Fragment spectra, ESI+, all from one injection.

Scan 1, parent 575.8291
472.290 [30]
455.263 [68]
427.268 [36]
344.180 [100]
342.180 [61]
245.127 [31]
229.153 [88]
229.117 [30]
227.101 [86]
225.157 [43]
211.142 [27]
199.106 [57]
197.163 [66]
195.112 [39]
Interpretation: Not annotated. Retention 5.8 min.

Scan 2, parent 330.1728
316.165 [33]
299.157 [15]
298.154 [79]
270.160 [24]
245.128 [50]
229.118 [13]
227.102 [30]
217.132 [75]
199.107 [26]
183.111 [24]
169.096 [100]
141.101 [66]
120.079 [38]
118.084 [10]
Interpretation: Low-mass fragments fit 118.084 C5H12NO2+. Retention 4.6 min.

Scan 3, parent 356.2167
244.173 [7]
243.168 [72] [C12H23N2O3+ (loss of C5H7NO2)]
239.174 [9] [C13H23N2O2+ (loss of C4H7NO3)]
211.179 [28] [C12H23N2O+ (loss of C5H7NO4)]
199.085 [7]
198.128 [8]
197.163 [38] [C11H21N2O+ (loss of C6H9NO4)]
197.127 [74] [C10H17N2O2+ (loss of C7H13NO3)]
169.133 [7]
155.160 [10]
154.157 [100] [C10H20N+]
132.099 [9]
129.064 [24] [C5H9N2O2+]
98.094 [9]
Interpretation: Tentative composition C17H30N3O5+. (p = 0.66). Retention 5.6 min.

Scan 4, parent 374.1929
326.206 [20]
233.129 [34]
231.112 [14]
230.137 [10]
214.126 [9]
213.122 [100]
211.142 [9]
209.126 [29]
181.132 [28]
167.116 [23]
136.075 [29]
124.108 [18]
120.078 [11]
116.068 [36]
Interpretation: Low-mass fragments fit 136.075 C8H10NO+. Retention 6.0 min.

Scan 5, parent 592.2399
317.132 [15]
316.128 [86]
298.117 [11]
271.126 [13]
270.123 [78]
229.154 [9]
205.096 [49] [C11H13N2O2+]
189.072 [14]
188.069 [100] [C11H10NO2+]
187.086 [11] [C11H11N2O+]
159.090 [10] [C10H11N2+]
153.065 [10] [C7H9N2O2+]
132.079 [17] [C9H10N+]
130.063 [37] [C9H8N+]
Interpretation: Tentative composition C30H34N5O8+. (p = 0.57). Retention 5.6 min.
Structure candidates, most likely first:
  O=C(O)CCC(NC(=O)C(Cc1c[nH]c2ccccc12)NC(=O)C1CCC(=O)N1)C(=O)NC(Cc1ccccc1)C(=O)O as [M+H]+ (in silico) 6%
  NC(CCC(=O)O)C(=O)NC(Cc1c[nH]c2ccccc12)C(=O)NC(CCC(=O)O)C(=O)NC(Cc1ccccc1)C(=O)O as [M+H-H2O]+ (in silico) 4%
  other 90%

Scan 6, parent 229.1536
182.101 [11]
181.096 [99] [C9H13N2O2+ (loss of C2H8O)]
168.079 [39]
158.095 [87] [C11H12N+ (loss of H9NO3)]
156.079 [10]
154.063 [11]
153.139 [11]
153.102 [36] [C8H13N2O+ (loss of C3H8O2)]
146.058 [12]
144.080 [13] [C10H10N+ (loss of CH11NO3)]
143.071 [35] [C10H9N+•]
141.101 [13] [C7H13N2O+ (loss of C4H8O2)]
130.064 [14] [C9H8N+ (loss of C2H13NO3)]
125.069 [100] [C6H9N2O+ (loss of C5H12O2)]
Interpretation: Tentative composition C11H21N2O3+. The call may need more than this one scan. (p = 0.65). Retention 4.4 min.

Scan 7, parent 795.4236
566.314 [11]
468.252 [9]
467.248 [38]
440.256 [7]
439.254 [26]
355.166 [7]
354.165 [36]
329.181 [8]
231.115 [12]
230.112 [100]
225.122 [9] [C11H17N2O3+]
215.137 [4]
213.086 [6]
197.126 [8] [C10H17N2O2+]
Interpretation: Likely formula C36H58N8O12 ([M+H]+, ion C36H59N8O12+). (p = 0.79). Retention 5.8 min.
Structure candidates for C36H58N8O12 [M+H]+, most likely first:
  CCC(C)C(NC(=O)C(CCC(=O)O)NC(=O)C(CC(C)C)NC(=O)C1CCC(=O)N1)C(=O)NC(C(=O)N1CCCC1C(=O)NC(CC(N)=O)C(=O)O)C(C)C (in silico) 8%
  CCC(C)C(NC(=O)C1CCC(=O)N1)C(=O)NC(CCC(=O)O)C(=O)NC(C(=O)NC(C(=O)N1CCCC1C(=O)NC(CC(N)=O)C(=O)O)C(C)C)C(C)CC (in silico) 3%
  other 89%

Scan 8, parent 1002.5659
1002.565 [24] [C52H76N9O11+ (precursor)]
791.416 [8]
790.414 [16]
628.353 [18]
627.350 [47]
620.343 [7]
399.201 [7]
384.231 [22]
383.227 [100]
376.222 [7]
286.175 [8]
245.127 [8] [C14H17N2O2+]
229.153 [23] [C11H21N2O3+]
217.132 [7] [C13H17N2O+]
Interpretation: Likely formula C52H75N9O11 ([M+H]+, ion C52H76N9O11+). (p = 0.88). Retention 5.3 min.

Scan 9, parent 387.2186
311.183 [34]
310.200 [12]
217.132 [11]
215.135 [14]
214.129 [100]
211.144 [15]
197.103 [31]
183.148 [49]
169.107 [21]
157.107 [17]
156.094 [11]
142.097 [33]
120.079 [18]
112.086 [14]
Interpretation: No annotation. Retention 4.3 min.

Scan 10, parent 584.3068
376.222 [10]
361.195 [3]
360.191 [13]
330.214 [3]
263.138 [12] [C14H19N2O3+]
245.125 [6] [C14H17N2O2+]
230.156 [12]
229.153 [100] [C11H21N2O3+]
217.131 [6] [C13H17N2O+]
209.091 [6] [C10H13N2O3+]
197.163 [4] [C11H21N2O+]
183.147 [12] [C10H19N2O+]
181.095 [10] [C9H13N2O2+]
120.079 [23] [C8H10N+]
Interpretation: Likely formula C30H41N5O7 ([M+H]+, ion C30H42N5O7+). Likely class: Polypeptides. (p = 0.89). Retention 5.9 min.

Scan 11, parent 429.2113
205.094 [7] [C11H13N2O2+]
197.128 [15] [C10H17N2O2+]
189.072 [13]
188.069 [100] [C11H10NO2+]
170.058 [3]
159.091 [14] [C10H11N2+]
147.063 [2]
146.058 [18] [C9H8NO+]
144.078 [4]
132.080 [3]
130.063 [5]
129.063 [5]
120.081 [2]
Interpretation: Likely formula C22H28N4O5 ([M+H]+, ion C22H29N4O5+). (p = 0.86). Retention 6.0 min.

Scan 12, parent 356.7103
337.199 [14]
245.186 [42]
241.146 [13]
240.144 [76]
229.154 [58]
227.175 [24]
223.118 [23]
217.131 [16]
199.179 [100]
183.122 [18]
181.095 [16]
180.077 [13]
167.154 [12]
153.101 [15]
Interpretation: Unassigned. Retention 4.7 min.

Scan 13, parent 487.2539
374.205 [6] [C20H28N3O4+ (loss of C5H7NO2)]
273.160 [6] [C21H21+]
261.160 [4] [C20H21+]
245.164 [8]
231.112 [25] [C13H15N2O2+]
230.157 [12]
229.153 [100] [C11H21N2O3+]
215.138 [12] [C10H19N2O3+]
188.143 [10] [C13H18N+]
188.072 [4]
186.088 [5]
183.148 [7] [C10H19N2O+]
120.078 [18]
116.070 [6] [C5H10NO2+]
Interpretation: Likely formula C25H34N4O6 ([M+H]+, ion C25H35N4O6+). (p = 0.77). Retention 5.9 min.

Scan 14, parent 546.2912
376.186 [14]
279.133 [18]
261.122 [46] [C14H17N2O3+]
245.126 [18] [C14H17N2O2+]
234.130 [17]
233.127 [100] [C13H17N2O2+]
217.132 [18] [C13H17N2O+]
216.096 [11] [C8H14N3O4+]
183.148 [14] [C10H19N2O+]
171.074 [19] [C7H11N2O3+]
143.116 [13] [C7H15N2O+]
136.073 [19] [C8H10NO+]
129.100 [13]
116.069 [16] [C5H10NO2+]
Interpretation: Tentatively CC(N)C(=O)NC(C(=O)N1CCCC1C(=O)NC(Cc1ccc(O)cc1)C(=O)N1CCCC1C(=O)O)C(C)C or a related isomer (C27H39N5O7, [M+H]+). Likely class: Polypeptides. (p = 0.60). Retention 4.2 min.
Structure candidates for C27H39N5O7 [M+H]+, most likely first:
  CC(N)C(=O)NC(C(=O)N1CCCC1C(=O)NC(Cc1ccc(O)cc1)C(=O)N1CCCC1C(=O)O)C(C)C 60%
  other 40%

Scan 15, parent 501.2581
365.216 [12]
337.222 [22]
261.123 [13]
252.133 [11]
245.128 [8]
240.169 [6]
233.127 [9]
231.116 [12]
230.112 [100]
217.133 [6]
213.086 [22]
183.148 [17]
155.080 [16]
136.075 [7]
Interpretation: Formula candidates: C27H37N2O7+ 0.18. Retention 4.8 min.

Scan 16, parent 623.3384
558.016 [5]
540.006 [15]
477.989 [5]
395.192 [6]
350.170 [5]
309.143 [24]
282.152 [4]
281.148 [26]
230.156 [13]
229.153 [100] [C11H21N2O3+]
212.101 [38] [C9H14N3O3+]
195.074 [5] [C9H11N2O3+]
183.147 [4] [C10H19N2O+]
167.080 [9] [C8H11N2O2+]
Interpretation: Tentative composition C29H47N6O9+. (p = 0.65). Retention 5.9 min.

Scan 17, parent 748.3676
748.368 [52] [C35H54N7O9S+ (precursor)]
746.353 [34]
683.357 [10]
682.354 [23]
489.288 [9]
488.285 [31]
261.089 [13]
245.168 [14]
245.124 [16]
244.164 [100]
226.154 [17]
217.132 [42] [C13H17N2O+]
171.075 [11] [C7H11N2O3+]
129.100 [9] [C6H13N2O+]
Interpretation: Likely CSCCC(NC(=O)C(N)CCC(=O)O)C(=O)N1CCCC1C(=O)NC(Cc1ccccc1)C(=O)N1CCCC1C(=O)NC(CCCCN)C(=O)O or a close isomer (C35H53N7O9S, [M+H]+). (p = 0.75). Retention 4.1 min.
Structure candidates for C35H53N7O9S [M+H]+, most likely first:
  CSCCC(NC(=O)C(N)CCC(=O)O)C(=O)N1CCCC1C(=O)NC(Cc1ccccc1)C(=O)N1CCCC1C(=O)NC(CCCCN)C(=O)O 75%
  other 25%

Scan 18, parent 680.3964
440.249 [6]
339.209 [3]
338.205 [18]
245.131 [12]
244.128 [100]
241.152 [6] [C12H21N2O3+]
229.155 [2]
227.101 [5]
197.127 [5] [C10H17N2O2+]
169.132 [10] [C9H17N2O+]
147.075 [12] [C5H11N2O3+]
Interpretation: Likely formula C32H53N7O9 ([M+H]+, ion C32H54N7O9+). (p = 0.83). Retention 5.7 min.

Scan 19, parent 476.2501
321.163 [19]
320.159 [100]
263.138 [4] [C14H19N2O3+]
247.111 [6] [C18H15O+]
224.108 [4]
223.106 [22] [C11H15N2O3+]
177.100 [4] [C10H13N2O+]
173.091 [4] [C7H13N2O3+]
166.085 [13] [C9H12NO2+]
156.082 [5]
155.080 [50] [C7H11N2O2+]
129.101 [15] [C6H13N2O+]
127.085 [18] [C6H11N2O+]
120.080 [10] [C8H10N+]
Interpretation: Likely formula C23H33N5O6 ([M+H]+, ion C23H34N5O6+). (p = 0.83). Retention 4.4 min.
Structure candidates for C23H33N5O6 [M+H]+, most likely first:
  CC(C)C(NC(=O)CN)C(=O)N1CCCC1C(=O)NCC(=O)NC(Cc1ccccc1)C(=O)O (in silico) 11%
  other 89%

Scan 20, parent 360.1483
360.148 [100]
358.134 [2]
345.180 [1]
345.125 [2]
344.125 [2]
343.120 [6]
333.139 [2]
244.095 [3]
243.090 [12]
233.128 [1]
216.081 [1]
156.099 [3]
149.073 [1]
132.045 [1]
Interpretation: Neutral losses: NH3 to 343.120. Retention 5.8 min.

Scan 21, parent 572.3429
474.278 [26]
473.275 [100]
377.227 [15]
376.221 [37] [C20H30N3O4+ (loss of C10H16N2O2)]
342.176 [15]
279.168 [27] [C15H23N2O3+]
245.126 [42] [C14H17N2O2+]
229.153 [31] [C11H21N2O3+]
217.132 [47] [C13H17N2O+]
211.142 [23] [C11H19N2O2+]
197.128 [58] [C10H17N2O2+]
183.147 [21] [C10H19N2O+]
169.132 [66] [C9H17N2O+]
120.079 [22] [C8H10N+]
Interpretation: Tentatively CC(C)CC(NC(=O)C(Cc1ccccc1)NC(=O)C1CCCN1C(=O)C1CCCN1C(=O)C(N)C(C)C)C(=O)O or a related isomer (C30H45N5O6, [M+H]+). Likely class: Polypeptides. (p = 0.52). Retention 5.0 min.
Structure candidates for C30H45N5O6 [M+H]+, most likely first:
  CC(C)CC(NC(=O)C(Cc1ccccc1)NC(=O)C1CCCN1C(=O)C1CCCN1C(=O)C(N)C(C)C)C(=O)O 30%
  CCC(C)C(NC(=O)C(Cc1ccccc1)NC(=O)C1CCCN1C(=O)C1CCCN1C(=O)C(N)C(C)C)C(=O)O (in silico) 3%
  other 67%

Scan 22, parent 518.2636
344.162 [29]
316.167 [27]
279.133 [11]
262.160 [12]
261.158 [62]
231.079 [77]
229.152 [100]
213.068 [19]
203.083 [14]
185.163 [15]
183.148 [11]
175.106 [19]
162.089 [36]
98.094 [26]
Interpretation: Unassigned. Retention 5.6 min.

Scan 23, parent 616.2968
376.222 [4]
245.126 [2]
241.081 [3]
230.157 [12]
229.153 [100] [C11H21N2O3+]
217.133 [3]
183.147 [7] [C10H19N2O+]
120.079 [20] [C8H10N+]
Interpretation: Likely formula C30H41N5O9 ([M+H]+, ion C30H42N5O9+). (p = 0.82). Retention 5.9 min.
Structure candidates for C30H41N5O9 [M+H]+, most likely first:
  CCC(C)C(NC(=O)C1CCCN1C(=O)C(Cc1ccccc1)NC(=O)C(CCC(=O)O)NC(=O)C1CCC(=O)N1)C(=O)O (in silico) 7%
  CC(C)CC(NC(=O)C1CCCN1C(=O)C(Cc1ccccc1)NC(=O)C(CCC(=O)O)NC(=O)C1CCC(=O)N1)C(=O)O (in silico) 4%
  other 89%

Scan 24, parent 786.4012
588.300 [16]
440.212 [5]
355.126 [5]
345.183 [13]
344.180 [100]
296.159 [18]
247.128 [6]
245.121 [10] [C9H17N4O4+]
229.153 [8] [C11H21N2O3+]
229.116 [6]
228.104 [5]
227.101 [31]
217.132 [16] [C13H17N2O+]
199.107 [13] [C9H15N2O3+]
Interpretation: Likely formula C38H55N7O11 ([M+H]+, ion C38H56N7O11+). (p = 0.81). Retention 6.0 min.

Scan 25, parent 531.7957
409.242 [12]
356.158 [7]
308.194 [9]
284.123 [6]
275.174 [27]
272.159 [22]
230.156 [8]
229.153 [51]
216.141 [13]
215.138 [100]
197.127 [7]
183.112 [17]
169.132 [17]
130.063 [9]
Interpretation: Low-mass fragments fit 130.063 C9H8N+. Retention 5.5 min.

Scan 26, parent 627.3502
627.353 [13]
530.296 [9]
384.231 [19]
383.228 [94] [C23H31N2O3+]
337.223 [10]
287.178 [6]
286.175 [43]
270.145 [6]
245.127 [21] [C14H17N2O2+]
230.157 [11]
229.154 [100] [C11H21N2O3+]
217.132 [26] [C13H17N2O+]
183.148 [7] [C10H19N2O+]
155.080 [24] [C7H11N2O2+]
Interpretation: Likely Isoleucine, L-prolyl-phenylalanyl-prolylglycyl-prolyl-, CCC(C)C(NC(=O)C1CCCN1C(=O)CNC(=O)C1CCCN1C(=O)C(Cc1ccccc1)NC(=O)C1CCCN1)C(=O)O or a close isomer (C32H46N6O7, [M+H]+). Likely class: Polypeptides. (p = 0.71). Retention 4.7 min.
Structure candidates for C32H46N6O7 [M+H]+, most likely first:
  Isoleucine, L-prolyl-phenylalanyl-prolylglycyl-prolyl-, CCC(C)C(NC(=O)C1CCCN1C(=O)CNC(=O)C1CCCN1C(=O)C(Cc1ccccc1)NC(=O)C1CCCN1)C(=O)O 71%
  CC(C)CC(NC(=O)C1CCCN1C(=O)CNC(=O)C1CCCN1C(=O)C(Cc1ccccc1)NC(=O)C1CCCN1)C(=O)O (in silico) 3%
  other 26%

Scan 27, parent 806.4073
806.408 [9] [C41H56N7O10+ (precursor)]
562.301 [7]
560.270 [12] [C32H38N3O6+]
490.236 [9]
489.233 [34] [C29H33N2O5+]
392.182 [8]
318.180 [7]
316.164 [8]
247.142 [10] [C14H19N2O2+]
246.116 [12]
245.112 [100]
229.153 [12] [C11H21N2O3+]
219.147 [7] [C13H19N2O+]
217.132 [14] [C13H17N2O+]
Interpretation: Tentatively CC(NC(=O)C(NC(=O)C(N)Cc1ccccc1)C(C)C)C(=O)N1CCCC1C(=O)NC(Cc1ccccc1)C(=O)N1CCCC1C(=O)NC(CCC(=O)O)C(=O)O or a related isomer (C41H55N7O10, [M+H]+). Likely class: Carboxylic acids and derivatives. (p = 0.60). Retention 4.8 min.
Structure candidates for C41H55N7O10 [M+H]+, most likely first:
  CC(NC(=O)C(NC(=O)C(N)Cc1ccccc1)C(C)C)C(=O)N1CCCC1C(=O)NC(Cc1ccccc1)C(=O)N1CCCC1C(=O)NC(CCC(=O)O)C(=O)O 60%
  other 40%

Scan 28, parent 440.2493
430.260 [31]
244.129 [54]
230.113 [28]
229.155 [37]
211.142 [50] [C11H19N2O2+]
200.138 [100] [C9H18N3O2+]
183.148 [75] [C10H19N2O+]
155.117 [34] [C8H15N2O+]
147.076 [28] [C5H11N2O3+]
141.104 [30]
136.075 [27] [C8H10NO+]
129.101 [66] [C6H13N2O+]
120.079 [60] [C8H10N+]
110.070 [53] [C5H8N3+]
Interpretation: Tentative composition C20H34N5O6+. (p = 0.51). Retention 4.3 min.

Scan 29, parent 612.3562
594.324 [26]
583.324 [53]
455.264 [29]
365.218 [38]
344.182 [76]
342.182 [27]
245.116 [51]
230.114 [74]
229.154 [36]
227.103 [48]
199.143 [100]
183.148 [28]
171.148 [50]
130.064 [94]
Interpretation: Low-mass fragments fit 130.064 C9H8N+. Retention 5.2 min.

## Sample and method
Sample origin: Staphylococcus aureus
MS platform: maXis
Study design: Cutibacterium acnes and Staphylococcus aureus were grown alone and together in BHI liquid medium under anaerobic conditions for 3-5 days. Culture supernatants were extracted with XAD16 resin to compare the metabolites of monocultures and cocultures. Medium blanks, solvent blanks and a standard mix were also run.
Setting: anaerobic culture
Material: culture supernatant XAD16 extract
Strain: JE2
Medium: BHI liquid medium
Method: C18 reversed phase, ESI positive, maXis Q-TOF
Treatment: monoculture
Dataset: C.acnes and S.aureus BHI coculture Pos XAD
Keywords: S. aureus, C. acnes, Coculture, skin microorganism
